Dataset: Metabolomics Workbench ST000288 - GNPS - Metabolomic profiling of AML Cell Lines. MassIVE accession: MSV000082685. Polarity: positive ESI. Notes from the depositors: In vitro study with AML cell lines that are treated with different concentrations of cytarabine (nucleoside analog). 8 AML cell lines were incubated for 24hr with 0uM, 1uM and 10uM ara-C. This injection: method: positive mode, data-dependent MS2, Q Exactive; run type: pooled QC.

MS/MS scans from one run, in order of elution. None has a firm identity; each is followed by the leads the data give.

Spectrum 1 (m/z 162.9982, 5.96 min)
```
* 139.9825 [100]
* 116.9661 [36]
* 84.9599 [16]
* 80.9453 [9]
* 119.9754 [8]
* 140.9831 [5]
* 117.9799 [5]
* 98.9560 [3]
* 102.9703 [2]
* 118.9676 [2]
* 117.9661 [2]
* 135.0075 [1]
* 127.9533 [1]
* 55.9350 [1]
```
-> Reads as inorganic or metal-containing ion. Confidence 0.80.

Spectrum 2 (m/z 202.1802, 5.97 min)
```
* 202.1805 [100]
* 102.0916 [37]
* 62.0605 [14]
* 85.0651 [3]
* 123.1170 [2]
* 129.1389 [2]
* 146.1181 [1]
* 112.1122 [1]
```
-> Likely 4-Hydroxy-1-(2-hydroxyethyl)-2,2,6,6-tetramethylpiperidine, CC1(C)CC(O)CC(C)(C)N1CCO (C11H23NO2, [M+H]+). Likely class: Piperidines. Confidence 0.78.
Ranked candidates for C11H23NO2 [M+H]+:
- 4-Hydroxy-1-(2-hydroxyethyl)-2,2,6,6-tetramethylpiperidine, CC1(C)CC(O)CC(C)(C)N1CCO 78%
- 1-(2-hydroxyethyl)-2,2,5,6-tetramethylpiperidin-4-ol, CC1C(O)CC(C)(C)N(CCO)C1C 4%
- 1-(2-hydroxyethyl)-2,2,5,5-tetramethylpiperidin-4-ol, CC1(C)CN(CCO)C(C)(C)CC1O 4%
- none of these 14%
Peaks:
- m/z 202.1805 precursor
- m/z 123.1170 C9H15+
- m/z 102.0916 C5H12NO+
- m/z 85.0651 C5H9O+
- m/z 62.0605 C2H8NO+

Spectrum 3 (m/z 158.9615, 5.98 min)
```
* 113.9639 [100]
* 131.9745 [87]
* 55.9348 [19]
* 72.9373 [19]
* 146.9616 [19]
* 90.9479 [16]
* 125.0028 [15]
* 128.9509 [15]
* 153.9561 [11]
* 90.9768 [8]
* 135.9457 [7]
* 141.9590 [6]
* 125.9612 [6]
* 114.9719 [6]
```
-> Reads as inorganic or metal-containing ion. Confidence 0.80.

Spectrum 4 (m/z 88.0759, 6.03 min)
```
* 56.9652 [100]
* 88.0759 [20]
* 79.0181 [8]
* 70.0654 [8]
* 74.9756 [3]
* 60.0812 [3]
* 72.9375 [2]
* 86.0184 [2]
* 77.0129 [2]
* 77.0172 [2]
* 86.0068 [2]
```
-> Ion formula probably C4H10NO+. Some main peaks are unassigned, so the spectrum may be mixed.

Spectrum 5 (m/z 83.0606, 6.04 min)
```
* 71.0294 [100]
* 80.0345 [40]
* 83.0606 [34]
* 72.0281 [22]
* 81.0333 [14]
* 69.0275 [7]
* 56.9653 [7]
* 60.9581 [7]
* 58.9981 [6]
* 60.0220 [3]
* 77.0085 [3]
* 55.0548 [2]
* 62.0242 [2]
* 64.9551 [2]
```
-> C4H7N2+; most likely C4H6N2 as [M+H]+. No structure assigned. Some main peaks are unassigned, so the spectrum may be mixed.

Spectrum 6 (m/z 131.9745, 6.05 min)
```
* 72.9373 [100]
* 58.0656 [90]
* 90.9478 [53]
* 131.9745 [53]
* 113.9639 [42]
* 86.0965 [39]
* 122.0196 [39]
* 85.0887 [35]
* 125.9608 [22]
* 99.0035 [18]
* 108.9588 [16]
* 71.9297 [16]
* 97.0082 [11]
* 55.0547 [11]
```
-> Reads as inorganic or metal-containing ion. This scan alone may not settle the call. Confidence 0.78.

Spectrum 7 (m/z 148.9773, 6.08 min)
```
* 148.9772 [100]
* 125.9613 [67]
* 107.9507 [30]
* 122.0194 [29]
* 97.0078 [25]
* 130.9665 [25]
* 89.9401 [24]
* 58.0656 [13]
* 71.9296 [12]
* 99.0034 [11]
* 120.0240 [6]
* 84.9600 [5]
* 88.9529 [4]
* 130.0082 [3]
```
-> Reads as iron adduct ion (FeC2H7NO3+). Confidence 0.97.

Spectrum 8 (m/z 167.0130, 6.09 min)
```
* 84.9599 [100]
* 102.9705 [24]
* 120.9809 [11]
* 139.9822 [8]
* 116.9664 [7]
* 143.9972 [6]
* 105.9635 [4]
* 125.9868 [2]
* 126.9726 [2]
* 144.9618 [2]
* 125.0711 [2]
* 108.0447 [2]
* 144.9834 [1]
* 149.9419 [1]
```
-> Reads as inorganic or metal-containing ion. Confidence 0.80.
